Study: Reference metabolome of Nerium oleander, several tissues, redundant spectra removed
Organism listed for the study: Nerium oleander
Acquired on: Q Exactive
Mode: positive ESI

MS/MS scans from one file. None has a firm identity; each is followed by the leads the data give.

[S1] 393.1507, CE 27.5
204.0875 61 C9H10N5O+ (C7H11NO5 lost)
216.0875 999 C10H10N5O+ (C6H11NO5 lost)
218.1029 64
225.0638 127
226.0716 40
230.1033 98 C11H12N5O+ (C5H9NO5 lost)
240.0873 609
246.0976 60
268.0822 46
300.1082 318 C14H14N5O3+ (C2H7NO3 lost)
393.1503 183 precursor
Tentatively COC(=O)NC(C(=O)OC)C(O)Cc1c(C)nc2n(C)c3nc[nH]c3c(=O)n12 (C16H20N6O6, [M+H]+). Likely class: Carboxylic acids and derivatives. (p = 0.65).
Candidates for C16H20N6O6 [M+H]+, with the chance of each: COC(=O)NC(C(=O)OC)C(O)Cc1c(C)nc2n(C)c3nc[nH]c3c(=O)n12 0.65; COC(=O)NC(CC(O)c1c(C)nc2n(C)c3nc[nH]c3c(=O)n12)C(=O)OC (in silico) 0.03; none of these 0.32

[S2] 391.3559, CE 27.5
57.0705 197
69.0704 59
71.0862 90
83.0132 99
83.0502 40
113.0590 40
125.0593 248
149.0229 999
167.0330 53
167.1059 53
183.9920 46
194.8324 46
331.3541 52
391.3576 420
Small ions: 125.0593 C7H9O2+, 83.0132 C4H3O2+.

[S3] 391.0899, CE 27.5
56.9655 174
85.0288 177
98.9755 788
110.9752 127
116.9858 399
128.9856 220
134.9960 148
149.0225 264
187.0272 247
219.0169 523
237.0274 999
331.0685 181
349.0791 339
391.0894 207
Neutral losses: C2H2O to 349.0791, C2H4O2 to 331.0685. Small ions: 85.0288 C4H5O2+.

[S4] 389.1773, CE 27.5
85.0287 16 C4H5O2+
95.0493 11 C6H7O+
133.1007 9 C10H13+
153.0543 52 C8H9O3+
154.0575 27
163.0384 41 C9H7O3+
164.0419 33
203.0333 11
204.0364 10
209.1146 45 C10H18NaO3+ (C6H12O6 lost)
227.0527 12 C8H12NaO6+ (C8H18O3 lost)
227.1248 84 C10H20NaO4+ (C6H10O5 lost)
340.0746 13
389.1770 999 precursor
Ion formula probably C16H30NaO9+. (p = 0.71)

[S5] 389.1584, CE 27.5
65.0391 464 C5H5+
107.0855 539 C8H11+
110.0362 400 C6H6O2+•
121.1010 408 C9H13+
125.0593 455 C7H9O2+
133.1008 956 C10H13+
163.1475 598 C12H19+
181.0491 724 C9H9O4+
191.1423 999 C13H19O+ (C8H6O6 lost)
192.1455 424
219.1001 383
253.0851 566 C16H13O3+ (C5H12O4 lost)
327.1214 766 C19H19O5+ (C2H6O2 lost)
359.1476 840 C20H23O6+ (CH2O lost)
Likely Medioresil, COc1cc(C2OCC3C(c4cc(OC)c(O)c(OC)c4)OCC23)ccc1O or a close isomer (C21H24O7, [M+H]+). (p = 0.74).
Candidates for C21H24O7 [M+H]+, with the chance of each: Medioresil, COc1cc(C2OCC3C(c4cc(OC)c(O)c(OC)c4)OCC23)ccc1O 0.23; Simulanol, COc1cc(C2Oc3c(OC)cc(C=CCO)cc3C2CO)cc(OC)c1O 0.04; none of these 0.73

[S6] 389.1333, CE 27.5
199.0861 387 C12H11N2O+ (C7H10O6 lost)
213.1017 377 C13H13N2O+ (C6H8O6 lost)
219.1012 164 C13H15O3+ (C6H6N2O4 lost)
227.0811 419 C13H11N2O2+ (C6H10O5 lost)
227.1163 223
241.0603 222 C13H9N2O3+ (C6H12O4 lost)
241.0963 778 C14H13N2O2+ (C5H8O5 lost)
255.1119 801 C15H15N2O2+ (C4H6O5 lost)
269.0912 259 C15H13N2O3+ (C4H8O4 lost)
283.1068 902 C16H15N2O3+ (C3H6O4 lost)
311.1015 444 C17H15N2O4+ (C2H6O3 lost)
329.1121 999 C17H17N2O5+ (C2H4O2 lost)
357.1069 725 C18H17N2O6+ (CH4O lost)
389.1313 273 precursor
Ion C19H21N2O7+, likely [M+H]+ of C19H20N2O7; structure open. (p = 0.77)

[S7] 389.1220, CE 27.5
145.1008 116 C11H13+
177.0540 95 C10H9O3+
187.1476 89
192.0772 116 C11H12O3+•
267.0637 123
295.0592 137 C17H11O5+ (C3H10O3 lost)
298.0461 117 C16H10O6+•
328.0928 431 C18H16O6+•
343.0801 159 C18H15O7+ (C2H6O lost)
356.0876 344 C19H16O7+•
359.0748 114 C18H15O8+ (C2H6 lost)
373.0908 89 C19H17O8+ (CH4 lost)
374.0984 81 C19H18O8+•
389.1215 999 precursor
[M+H]+ of C20H20O8; a weak lead is Umuhengerin, COc1cc(-c2cc(=O)c3c(O)c(OC)c(OC)cc3o2)cc(OC)c1OC or something close to it. Likely class: Flavonoids. (p = 0.52).
Candidates for C20H20O8 [M+H]+, with the chance of each: Umuhengerin, COc1cc(-c2cc(=O)c3c(O)c(OC)c(OC)cc3o2)cc(OC)c1OC 0.33; none of these 0.67

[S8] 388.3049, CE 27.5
55.0550 229 C4H7+
67.0548 848 C5H7+
69.0704 223 C5H9+
79.0546 262 C6H7+
81.0703 999 C6H9+
83.0859 127 C6H11+
91.0544 163 C7H7+
93.0701 316 C7H9+
95.0857 883 C7H11+
107.0857 172 C8H11+
109.1012 232 C8H13+
119.0855 169 C9H11+
121.1010 156 C9H13+
353.2672 937 C21H37O4+ (H2O + NH3 lost)
Ion C21H42NO5+, likely [M+NH4]+ of C21H38O5; structure open. (p = 0.95)

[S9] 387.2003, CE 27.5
55.0549 166 C4H7+
69.0340 143 C4H5O+
83.0858 147 C6H11+
85.0287 182 C4H5O2+
95.0493 477 C6H7O+
97.0284 102 C5H5O2+
107.0855 243 C8H11+
109.0647 105 C7H9O+
123.0801 226 C8H11O+
137.0957 156 C9H13O+
149.0955 137 C10H13O+
165.0905 999 C10H13O2+
207.1372 178 C13H19O2+ (C6H12O6 lost)
249.1477 200 C15H21O3+ (C4H10O5 lost)
Ion C19H31O8+, likely [M+H]+ of C19H30O8; structure open. (p = 0.84).
Candidates for C19H30O8 [M+H]+, with the chance of each: CC1=C(C=CC(CO)OC2OC(CO)C(O)C(O)C2O)C(C)(C)CC(=O)C1 0.08; CC(=O)C=CC12OC1(C)CC(OC1OC(CO)C(O)C(O)C1O)CC2(C)C 0.03; none of these 0.89

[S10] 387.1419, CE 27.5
122.0359 91
137.0593 999 C8H9O2+
167.0696 66 C9H11O3+
181.0487 114 C9H9O4+
357.1316 59
387.1422 191 precursor
Ion C21H23O7+, likely [M+H]+ of C21H22O7; structure open. (p = 0.74)

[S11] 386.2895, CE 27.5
55.0549 315 C4H7+
57.0342 410 C3H5O+
67.0549 763 C5H7+
79.0547 938 C6H7+
81.0703 937 C6H9+
91.0545 772 C7H7+
93.0702 999 C7H9+
95.0857 671 C7H11+
105.0701 636 C8H9+
107.0856 579 C8H11+
119.0854 535 C9H11+
121.1014 382 C9H13+
133.1009 402 C10H13+
147.1163 303 C11H15+
A weak lead: MG 18:3;O, C21H36O5, [M+NH4]+. (p = 0.56)

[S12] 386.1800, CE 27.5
61.0291 123 C2H5O2+
69.0341 240 C4H5O+
79.0546 327 C6H7+
81.0339 96 C5H5O+
85.0288 999 C4H5O2+
85.0651 293 C5H9O+
97.0286 253 C5H5O2+
105.0336 336 C7H5O+
109.0284 71 C6H5O2+
123.0438 844 C7H7O2+
127.0386 185 C6H7O3+
137.0594 77 C8H9O2+
145.0492 271 C6H9O4+
163.0594 72 C6H11O5+
[M+NH4]+ of C18H24O8; a weak lead is CC(=CCOC(=O)c1ccccc1)COC1OC(CO)C(O)C(O)C1O or something close to it. Likely class: Fatty Acyls. (p = 0.51)

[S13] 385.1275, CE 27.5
81.0700 94 C6H9+
91.0543 84 C7H7+
93.0700 127 C7H9+
98.9755 126
105.0699 120 C8H9+
116.9857 84
153.0176 97 C7H5O4+
207.0796 86 C15H11O+ (C6H10O6 lost)
235.0741 132 C16H11O2+ (C5H10O5 lost)
236.0827 84 C16H12O2+•
251.0689 92
265.0850 109 C17H13O3+ (C4H8O4 lost)
307.0955 259 C19H15O4+ (C2H6O3 lost)
385.1265 999 precursor
Ion C21H21O7+, likely [M+H]+ of C21H20O7; structure open. (p = 0.80).
Candidates for C21H20O7 [M+H]+, with the chance of each: COc1cc(-c2c3c(cc4c2OCO4)CC2COC(=O)C2C3)cc(OC)c1O 0.11; COc1cc2c(c(OC)c1O)-c1cc3c(cc1CC1COC(=O)C1C2)OCO3 0.11; none of these 0.78

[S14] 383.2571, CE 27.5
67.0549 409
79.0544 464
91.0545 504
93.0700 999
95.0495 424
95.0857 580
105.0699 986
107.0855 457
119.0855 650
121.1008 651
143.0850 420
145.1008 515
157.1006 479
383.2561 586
Small ions: 157.1006 C12H13+, 145.1008 C11H13+, 143.0850 C11H11+, 121.1008 C9H13+, 119.0855 C9H11+, 107.0855 C8H11+, 105.0699 C8H9+, 95.0857 C7H11+, 95.0495 C6H7O+, 93.0700 C7H9+, 91.0545 C7H7+, 79.0544 C6H7+. Commonly read as 91.0545 (benzyl or tropylium), though other structures fit.

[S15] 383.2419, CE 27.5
69.0340 368 C4H5O+
71.0497 381 C4H7O+
81.0702 999 C6H9+
85.0287 368 C4H5O2+
91.0544 424 C7H7+
93.0701 682 C7H9+
95.0857 562 C7H11+
105.0700 638 C8H9+
107.0856 690 C8H11+
109.1011 461 C8H13+
119.0854 584 C9H11+
121.1009 375 C9H13+
133.1007 426 C10H13+
145.1009 374 C11H13+
Ion C21H35O6+, likely [M+H]+ of C21H34O6; structure open. Likely class: Prenol lipids. (p = 0.76)

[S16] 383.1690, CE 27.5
69.0341 446 C4H5O+
71.0496 233 C4H7O+
81.0339 529 C5H5O+
81.0702 427 C6H9+
85.0287 273 C4H5O2+
91.0544 345 C7H7+
93.0701 267 C7H9+
105.0698 265 C8H9+
107.0854 243 C8H11+
119.0852 213 C9H11+
121.0282 443 C7H5O2+
147.0436 310 C9H7O2+
149.0228 415 C8H5O3+
177.0177 999 C9H5O4+
Ion C19H27O8+, likely [M+H]+ of C19H26O8; structure open. (p = 0.78)

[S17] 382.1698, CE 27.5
72.0449 182 C3H6NO+
85.0288 87 C4H5O2+
85.0652 100 C5H9O+
88.0761 127 C4H10NO+
90.0552 999 C3H8NO2+
95.0494 78 C6H7O+
98.0238 140 C4H4NO2+
116.0343 143 C4H6NO3+
124.0755 173 C7H10NO+
142.0859 98 C7H12NO2+
163.0392 64 C9H7O3+
184.0962 187 C9H14NO3+ (C6H14O7 lost)
202.1069 296 C9H16NO4+ (C6H12O6 lost)
220.1174 945 C9H18NO5+ (C6H10O5 lost)
[M+H]+ of C15H27NO10; a weak lead is CC(C)(COC1OC(CO)C(O)C(O)C1O)C(O)C(=O)NCCC(=O)O or something close to it. Likely class: Fatty Acyls. (p = 0.66).
Candidates for C15H27NO10 [M+H]+, with the chance of each: CC(C)(COC1OC(CO)C(O)C(O)C1O)C(O)C(=O)NCCC(=O)O 0.22; none of these 0.78

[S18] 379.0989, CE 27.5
56.9654 19
60.0563 15
69.0340 15 C4H5O+
85.0286 20 C4H5O2+
91.0544 37 C7H7+
98.9756 35
119.0491 41 C8H7O+
137.0593 192 C8H9O2+
138.0628 41
147.0435 126 C9H7O2+
333.0946 15 C15H18NaO7+ (CH2O2 lost)
343.0759 17
361.0881 220 C16H18NaO8+ (H2O lost)
379.0989 999 precursor
Ion formula probably C16H20NaO9+. (p = 0.70)

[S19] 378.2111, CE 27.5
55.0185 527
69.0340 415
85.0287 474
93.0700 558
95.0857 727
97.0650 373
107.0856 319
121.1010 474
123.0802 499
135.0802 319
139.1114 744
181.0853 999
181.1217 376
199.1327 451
Candidate ion formulas, none certain: C17H32NO8+, score 0.81. Top candidate: [M+NH4]+ of C17H28O8. If C17H32NO8+: main product ions: 199.1327 C11H19O3+, 181.1217 C11H17O2+, 181.0853 C10H13O3+, 139.1114 C9H15O+, 135.0802 C9H11O+, 123.0802 C8H11O+, 121.1010 C9H13+, 107.0856 C8H11+, 97.0650 C6H9O+, 95.0857 C7H11+, 93.0700 C7H9+, 85.0287 C4H5O2+, 69.0340 C4H5O+, 55.0185 C3H3O+.

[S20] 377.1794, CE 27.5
55.0185 41 C3H3O+
69.0341 59 C4H5O+
81.0702 186 C6H9+
109.0649 92 C7H9O+
137.0593 999 C8H9O2+
172.0863 103
179.1060 130 C11H15O2+ (C6H14O7 lost)
197.1166 235 C11H17O3+ (C6H12O6 lost)
216.0759 77
243.0868 178 C11H15O6+ (C6H14O3 lost)
Ion formula probably C17H29O9+. (p = 0.59)

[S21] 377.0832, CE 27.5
76.0419 8
135.0436 20 C8H7O2+ (piece *C=Cc1ccc(O)c(O)c1)
145.0280 9 C9H5O2+
163.0386 48 C9H7O3+ caffeoyl acylium
185.1629 9
197.0414 20 C7H10NaO5+ (C9H8O4 lost)
215.0517 71 C7H12NaO6+ (C9H6O3 lost)
218.1680 9
241.2332 9
256.9008 9
359.0724 34 C16H16NaO8+ (H2O lost)
377.0828 999 precursor
Likely Chlorogenic Acid, O=C(C=Cc1ccc(O)c(O)c1)OC1CC(O)(C(=O)O)CC(O)C1O (C16H18O9, [M+Na]+). Likely class: Organooxygen compounds. (p = 0.71).
Candidates for C16H18O9 [M+Na]+, with the chance of each: Chlorogenic Acid, O=C(C=Cc1ccc(O)c(O)c1)OC1CC(O)(C(=O)O)CC(O)C1O 0.71; Cryptochlorogenic acid, O=C(C=Cc1ccc(O)c(O)c1)OC1C(O)CC(O)(C(=O)O)CC1O 0.05; 1-Caffeoylquinic acid, O=C(C=Cc1ccc(O)c(O)c1)OC1(C(=O)O)CC(O)C(O)C(O)C1 0.03; none of these 0.21

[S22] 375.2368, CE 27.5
55.0550 119 C4H7+
69.0704 257 C5H9+
81.0703 201 C6H9+
83.0859 129 C6H11+
93.0701 180 C7H9+
95.0857 447 C7H11+
99.0805 218 C6H11O+
107.0856 486 C8H11+
109.1012 135 C8H13+
121.1010 834 C9H13+
135.1164 170 C10H15+
177.1632 999 C13H21+ (C6H14O7 lost)
195.1737 180 C13H23O+ (C6H12O6 lost)
213.1843 205 C13H25O2+ (C6H10O5 lost)
[M+H]+ of C19H34O7; a weak lead is Tsangane L 3-glucoside, CC1=C(CCC(C)O)C(C)(C)CC(OC2OC(CO)C(O)C(O)C2O)C1 or something close to it. Likely class: Prenol lipids. (p = 0.62).
Candidates for C19H34O7 [M+H]+, with the chance of each: Tsangane L 3-glucoside, CC1=C(CCC(C)O)C(C)(C)CC(OC2OC(CO)C(O)C(O)C2O)C1 0.32; CC1=C(CCC(C)OC2OC(CO)C(O)C(O)C2O)C(C)(C)CC(O)C1 0.12; none of these 0.56

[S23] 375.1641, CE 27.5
67.0548 425 C5H7+
69.0704 343 C5H9+
79.0546 370 C6H7+
81.0702 999 C6H9+
93.0700 921 C7H9+
95.0857 570 C7H11+
105.0700 457 C8H9+
107.0856 571 C8H11+
109.1012 454 C8H13+
121.0646 480 C8H9O+
121.1009 339 C9H13+
147.1164 425 C11H15+
217.1218 355 C14H17O2+ (C3H10O7 lost)
235.1319 402 C14H19O3+ (C3H8O6 lost)
[M+H]+ of C17H26O9; a weak lead is CC(CC=CCC(C)C(CC(=O)O)OC(=O)CC(=O)O)C(O)CC(=O)O or something close to it. Likely class: Carboxylic acids and derivatives. (p = 0.59).
Candidates for C17H26O9 [M+H]+, with the chance of each: CC(CC=CCC(C)C(CC(=O)O)OC(=O)CC(=O)O)C(O)CC(=O)O 0.59; none of these 0.41

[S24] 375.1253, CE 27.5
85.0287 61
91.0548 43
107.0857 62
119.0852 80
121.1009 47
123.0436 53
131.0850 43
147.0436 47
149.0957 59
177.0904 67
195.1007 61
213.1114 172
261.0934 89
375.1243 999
Candidate ion formulas, none certain: C14H24NaO10+, score 0.54; C20H23O5S+, score 0.33. Top candidate: [M+Na]+ of C14H24O10. If C14H24NaO10+: fragments: 261.0934 C9H18NaO7+, 213.1114 C11H17O4+, 195.1007 C11H15O3+, 177.0904 C11H13O2+, 149.0957 C10H13O+, 147.0436 C9H7O2+, 131.0850 C10H11+, 123.0436 C7H7O2+, 121.1009 C9H13+, 119.0852 C9H11+, 107.0857 C8H11+, 91.0548 C7H7+, 85.0287 C4H5O2+.

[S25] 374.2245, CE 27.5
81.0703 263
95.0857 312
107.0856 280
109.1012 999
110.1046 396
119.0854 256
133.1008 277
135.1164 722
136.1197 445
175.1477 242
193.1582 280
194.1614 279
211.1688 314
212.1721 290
Neutral losses: C6H10O5 to 212.1721, C6H12O6 to 194.1614. Small ions: 135.1164 C10H15+, 133.1008 C10H13+, 119.0854 C9H11+, 109.1012 C8H13+, 107.0856 C8H11+, 95.0857 C7H11+, 81.0703 C6H9+.

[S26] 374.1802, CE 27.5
95.0857 199 C7H11+
133.1010 68 C10H13+
145.1010 41 C11H13+
149.0229 999 C8H5O3+
163.1112 648 C11H15O+
177.0540 84 C10H9O3+ (C7H19NO5 lost)
195.0646 78 C10H11O4+ (C7H17NO4 lost)
Ion formula probably C17H28NO8+. (p = 0.82)

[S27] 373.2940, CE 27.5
55.0549 739 C4H7+
67.0548 619 C5H7+
69.0704 920 C5H9+
79.0546 285 C6H7+
81.0703 999 C6H9+
83.0859 611 C6H11+
91.0545 288 C7H7+
93.0701 446 C7H9+
95.0857 851 C7H11+
97.1013 375 C7H13+
105.0703 293 C8H9+
109.1011 288 C8H13+
119.0857 233 C9H11+
355.2829 733 C21H39O4+ (H2O lost)
A weak lead: MG 18:1;O, C21H40O5, [M+H]+. (p = 0.54)

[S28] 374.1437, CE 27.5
85.0288 48 C4H5O2+
89.0388 72 C7H5+
117.0334 255 C8H5O+
145.0280 684 C9H5O2+
149.0593 128 C9H9O2+
163.0385 57 C9H7O3+
177.0541 999 C10H9O3+ (C6H15NO6 lost)
195.0647 263 C10H11O4+ (C6H13NO5 lost)
[M+NH4]+ of C16H20O9; a weak lead is COc1cc(C=CC(=O)O)ccc1OC1OC(CO)C(O)C(O)C1O or something close to it. Likely class: Organooxygen compounds. (p = 0.61).
Candidates for C16H20O9 [M+NH4]+, with the chance of each: COc1cc(C=CC(=O)O)ccc1OC1OC(CO)C(O)C(O)C1O 0.61; Feruloyl Hexoside, COc1cc(C=CC(=O)OC2OC(CO)C(O)C(O)C2O)ccc1O 0.12; none of these 0.27

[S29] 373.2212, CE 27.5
67.0547 140 C5H7+
81.0703 254 C6H9+
85.0287 144 C4H5O2+
95.0857 360 C7H11+
107.0856 262 C8H11+
109.1012 999 C8H13+
119.0855 271 C9H11+
121.1009 169 C9H13+
133.1008 270 C10H13+
135.1165 927 C10H15+
137.0959 203 C9H13O+
175.1479 323 C13H19+ (C6H14O7 lost)
193.1585 423 C13H21O+ (C6H12O6 lost)
211.1688 423 C13H23O2+ (C6H10O5 lost)
Ion C19H33O7+, likely [M+H]+ of C19H32O7; structure open. Likely class: Fatty Acyls. (p = 0.96).
Candidates for C19H32O7 [M+H]+, with the chance of each: CC1=CC(=O)CC(C)(C)C1CCC(C)OC1OC(CO)C(O)C(O)C1O 0.12; none of these 0.88
